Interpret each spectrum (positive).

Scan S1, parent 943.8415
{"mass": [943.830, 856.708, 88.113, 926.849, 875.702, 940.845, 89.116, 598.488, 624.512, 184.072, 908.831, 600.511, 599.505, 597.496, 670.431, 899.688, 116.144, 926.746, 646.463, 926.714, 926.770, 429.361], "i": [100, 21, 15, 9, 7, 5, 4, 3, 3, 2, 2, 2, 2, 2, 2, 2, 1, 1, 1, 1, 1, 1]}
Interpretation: Small ions: 116.144 C7H18N+, 88.113 C5H14N+. Observed at 10.0 min.

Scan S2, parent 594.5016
{"mass": [559.471, 577.478, 541.462, 523.447, 279.232, 391.355, 553.253, 405.370, 513.468, 477.392, 419.389, 293.244, 447.346, 443.386, 463.380, 449.361, 307.263, 433.329, 417.361, 291.229, 425.343, 435.347], "i": [100, 52, 23, 9, 7, 7, 6, 6, 3, 3, 2, 2, 2, 2, 2, 2, 2, 2, 2, 1, 1, 1], "label": ["C36H63O4+ loss of H2O + NH3", "C36H65O5+ loss of NH3", "C36H61O3+ loss of 2 H2O + NH3", "C36H59O2+ loss of H9NO3", "C18H31O2+", "C26H47O2+", "", "C27H49O2+ loss of C9H19NO3", "", "", "", "", "", "", "", "", "", "", "", "", "", ""]}
Interpretation: C36H68NO5+; most likely C36H64O5 as [M+NH4]+. No structure assigned. Observed at 3.0 min.

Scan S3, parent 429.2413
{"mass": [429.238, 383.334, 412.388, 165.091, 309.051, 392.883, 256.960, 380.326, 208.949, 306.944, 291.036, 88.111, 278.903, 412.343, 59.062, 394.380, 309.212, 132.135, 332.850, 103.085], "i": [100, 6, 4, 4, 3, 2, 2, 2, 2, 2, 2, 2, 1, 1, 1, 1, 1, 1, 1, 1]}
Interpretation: Small ions: 103.085 C4H11N2O+, 88.111 C5H14N+. Observed at 3.7 min.

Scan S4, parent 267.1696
{"mass": [98.984, 267.173, 211.111, 155.046, 207.095], "i": [100, 72, 29, 25, 1], "label": ["H4O4P+ loss of C12H24", "precursor", "", "C4H12O4P+ loss of C8H16", ""]}
Interpretation: [M+H]+ of C12H27O4P, probably Tributyl phosphate, CCCCOP(=O)(OCCCC)OCCCC. Class: Organic phosphoric acids and derivatives. Observed at 1.2 min.
Ranked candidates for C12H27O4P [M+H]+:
  Tributyl phosphate, CCCCOP(=O)(OCCCC)OCCCC 0.78
  Triisobutyl phosphate, CC(C)COP(=O)(OCC(C)C)OCC(C)C 0.06
  other 0.16

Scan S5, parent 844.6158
{"mass": [786.597, 844.623, 184.073, 785.544, 784.558], "i": [100, 75, 14, 11, 3], "label": ["C48H83O6P+•", "precursor", "", "C45H79NaO7P+ loss of C3H9N", ""]}
Interpretation: C48H88NNaO7P+; most likely C48H88NO7P as [M+Na]+. No structure assigned. Class: Glycerophospholipids. Observed at 8.0 min.

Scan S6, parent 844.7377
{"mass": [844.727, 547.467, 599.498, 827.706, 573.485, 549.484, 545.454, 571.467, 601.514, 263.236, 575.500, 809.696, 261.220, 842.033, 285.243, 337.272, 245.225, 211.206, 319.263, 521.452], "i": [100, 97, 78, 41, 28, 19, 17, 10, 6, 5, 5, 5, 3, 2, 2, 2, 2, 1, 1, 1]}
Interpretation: Ion formula C53H98NO6+; adduct and structure open. Observed at 9.9 min.

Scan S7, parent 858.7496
{"mass": [547.474, 549.487, 841.677, 599.495, 763.492, 575.510, 775.544, 88.113, 184.073, 793.558, 601.512, 793.531, 561.443, 823.620, 793.495, 575.478, 627.531, 762.512, 585.456, 559.430, 771.587, 799.531], "i": [100, 78, 55, 52, 37, 30, 27, 26, 20, 20, 19, 17, 14, 13, 13, 13, 11, 7, 6, 6, 6, 6], "label": ["C35H63O4+", "C35H65O4+", "", "C38H65NO4+•", "", "", "", "", "C9H12O4+•", "", "", "", "", "", "", "", "C41H71O4+", "", "", "", "", ""]}
Interpretation: Ion formula C54H100NO6+; adduct and structure open. Class: Glycerolipids. A better scan would help confirm this. Observed at 9.5 min.

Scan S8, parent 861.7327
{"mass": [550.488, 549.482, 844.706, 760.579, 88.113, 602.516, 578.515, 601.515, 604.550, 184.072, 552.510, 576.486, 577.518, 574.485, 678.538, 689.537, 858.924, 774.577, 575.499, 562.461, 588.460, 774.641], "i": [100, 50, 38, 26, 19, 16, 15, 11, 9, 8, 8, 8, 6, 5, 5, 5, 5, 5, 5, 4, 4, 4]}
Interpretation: Mass differences fit NH3 to 844.706. Small ions: 88.113 C5H14N+. Observed at 9.7 min.

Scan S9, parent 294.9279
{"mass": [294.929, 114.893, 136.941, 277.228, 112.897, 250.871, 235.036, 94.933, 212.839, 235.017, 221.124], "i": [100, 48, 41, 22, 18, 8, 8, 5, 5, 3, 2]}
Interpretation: Reads as inorganic or metal-containing ion. Observed at 0.5 min.

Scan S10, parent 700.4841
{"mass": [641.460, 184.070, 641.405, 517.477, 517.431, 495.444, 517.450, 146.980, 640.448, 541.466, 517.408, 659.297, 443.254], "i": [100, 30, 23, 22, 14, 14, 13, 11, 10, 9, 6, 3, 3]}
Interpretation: Ion formula C36H72NNaO8P+; adduct and structure open. Observed at 5.5 min.

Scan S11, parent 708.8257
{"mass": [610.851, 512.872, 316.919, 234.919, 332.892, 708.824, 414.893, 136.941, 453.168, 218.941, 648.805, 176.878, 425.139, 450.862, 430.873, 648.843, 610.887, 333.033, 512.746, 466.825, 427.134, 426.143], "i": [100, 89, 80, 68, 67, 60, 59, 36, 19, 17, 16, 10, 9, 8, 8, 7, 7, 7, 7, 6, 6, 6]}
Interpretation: Mass differences fit C2H4O2 to 648.805, H3PO4 to 610.851. Observed at 0.5 min.

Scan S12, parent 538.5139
{"mass": [520.506, 264.268, 538.514, 282.276, 502.495, 252.268, 236.238, 521.530, 505.109, 521.115, 283.051, 281.056, 256.266, 490.498, 250.251, 518.847, 503.409], "i": [100, 72, 16, 11, 10, 7, 5, 4, 3, 3, 3, 2, 2, 2, 1, 1, 1], "label": ["C34H66NO2+ loss of H2O", "C18H34N+", "precursor", "", "C34H64NO+ loss of 2 H2O", "C17H34N+", "C16H30N+", "", "", "", "", "", "", "", "", "", ""]}
Interpretation: Best ion formula, uncertain: C34H68NO3+. A better scan would help confirm this. Observed at 6.8 min.

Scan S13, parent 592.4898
{"mass": [575.463, 557.456, 433.151, 592.484, 279.233, 539.439, 521.436, 377.090, 475.351, 291.232, 387.357, 277.217, 119.087, 403.358, 531.274, 575.259, 575.295, 457.364, 171.107, 95.089, 539.460, 121.108], "i": [100, 96, 26, 26, 25, 20, 12, 12, 6, 6, 4, 4, 4, 4, 4, 3, 3, 3, 3, 3, 3, 3], "label": ["C36H63O5+ loss of NH3", "C36H61O4+ loss of H2O + NH3", "", "", "C18H31O2+", "", "C36H57O2+ loss of H9NO3", "", "", "C19H31O2+", "", "C18H29O2+", "", "C27H47O2+ loss of C9H19NO3", "", "", "", "", "", "", "", ""]}
Interpretation: C36H66NO5+; most likely C36H62O5 as [M+NH4]+. No structure assigned. Observed at 3.0 min.

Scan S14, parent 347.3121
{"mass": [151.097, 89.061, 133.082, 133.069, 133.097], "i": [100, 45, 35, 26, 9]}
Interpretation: Tentatively 2-[2-(2-tetradecoxyethoxy)ethoxy]ethanol, CCCCCCCCCCCCCCOCCOCCOCCO or a related isomer (C20H42O4, [M+H]+). Observed at 2.7 min.

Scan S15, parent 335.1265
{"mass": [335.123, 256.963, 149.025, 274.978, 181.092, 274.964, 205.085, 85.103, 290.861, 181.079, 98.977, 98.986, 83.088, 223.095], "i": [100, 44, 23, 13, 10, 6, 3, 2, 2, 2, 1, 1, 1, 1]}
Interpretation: Best ion formula, uncertain: C19H20NaO4+. Observed at 2.8 min.

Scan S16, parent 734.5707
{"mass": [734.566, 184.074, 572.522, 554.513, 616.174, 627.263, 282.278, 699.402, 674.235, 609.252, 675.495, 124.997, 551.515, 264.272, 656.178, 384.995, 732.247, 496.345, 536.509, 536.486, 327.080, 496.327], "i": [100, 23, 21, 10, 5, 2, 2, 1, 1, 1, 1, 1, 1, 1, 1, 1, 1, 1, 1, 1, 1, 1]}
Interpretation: Mass differences fit C6H10O5 to 572.522, C6H12O6 to 554.513. Formula candidates: C47H76NO5+ (score 0.23, explains 59%). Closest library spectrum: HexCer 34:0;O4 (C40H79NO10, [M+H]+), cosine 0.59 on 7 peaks; too weak to name it. Observed at 5.6 min.

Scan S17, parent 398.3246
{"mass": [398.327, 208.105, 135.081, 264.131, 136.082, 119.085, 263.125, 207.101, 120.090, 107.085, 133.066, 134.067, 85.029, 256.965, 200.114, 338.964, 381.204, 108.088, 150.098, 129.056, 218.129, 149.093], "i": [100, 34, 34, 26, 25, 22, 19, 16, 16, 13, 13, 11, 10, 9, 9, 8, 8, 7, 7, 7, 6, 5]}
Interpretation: Best ion formula, uncertain: C23H44NO4+. Observed at 1.3 min.

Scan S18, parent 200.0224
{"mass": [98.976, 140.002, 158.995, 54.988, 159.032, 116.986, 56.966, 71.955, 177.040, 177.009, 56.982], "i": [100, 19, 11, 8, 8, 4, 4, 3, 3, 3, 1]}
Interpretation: Reads as calcium adduct ion (CaC6H10NO4+). Observed at 4.4 min.

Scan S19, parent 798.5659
{"mass": [798.559, 184.073, 391.285, 149.023, 167.034, 279.156, 352.354, 739.499, 113.135, 261.148, 408.313], "i": [100, 16, 15, 4, 2, 2, 1, 1, 1, 1, 1], "label": ["precursor", "C5H15NO4P+", "C24H39O4+", "C8H5O3+", "C8H7O4+", "", "", "", "", "", ""]}
Interpretation: Likely the lipid PC 36:4;O (C44H80NO9P, [M+H]+). Observed at 5.6 min.

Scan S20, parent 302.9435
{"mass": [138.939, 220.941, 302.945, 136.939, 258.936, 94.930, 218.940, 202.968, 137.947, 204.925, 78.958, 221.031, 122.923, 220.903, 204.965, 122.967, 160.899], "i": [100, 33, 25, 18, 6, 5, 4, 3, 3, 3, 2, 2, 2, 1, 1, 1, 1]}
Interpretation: Reads as inorganic or metal-containing ion. Observed at 0.5 min.

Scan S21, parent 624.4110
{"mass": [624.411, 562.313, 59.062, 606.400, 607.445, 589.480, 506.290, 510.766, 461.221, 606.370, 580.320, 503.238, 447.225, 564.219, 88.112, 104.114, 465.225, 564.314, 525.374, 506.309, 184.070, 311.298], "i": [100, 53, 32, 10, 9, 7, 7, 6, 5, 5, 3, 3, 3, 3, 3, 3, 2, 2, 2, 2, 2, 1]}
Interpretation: Mass differences fit H2O to 606.400. Small ions: 88.112 C5H14N+. Observed at 2.5 min.

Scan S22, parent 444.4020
{"mass": [185.117, 427.377, 315.250, 139.111, 444.405, 297.244, 121.102, 203.134, 427.323, 315.183, 427.302, 57.074, 149.095, 113.135, 71.088, 203.126, 315.163, 269.210], "i": [100, 87, 38, 24, 21, 14, 12, 11, 10, 8, 7, 5, 4, 3, 2, 2, 1, 1], "label": ["C10H17O3+", "C26H51O4+ loss of NH3", "", "C9H15O+", "precursor", "", "C9H13+", "", "", "", "", "", "", "", "", "", "", ""]}
Interpretation: Best ion formula, uncertain: C26H54NO4+. Another ion of the same compound would help confirm this. Observed at 5.6 min.

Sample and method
Method: positive mode
Run type: pooled QC
Study: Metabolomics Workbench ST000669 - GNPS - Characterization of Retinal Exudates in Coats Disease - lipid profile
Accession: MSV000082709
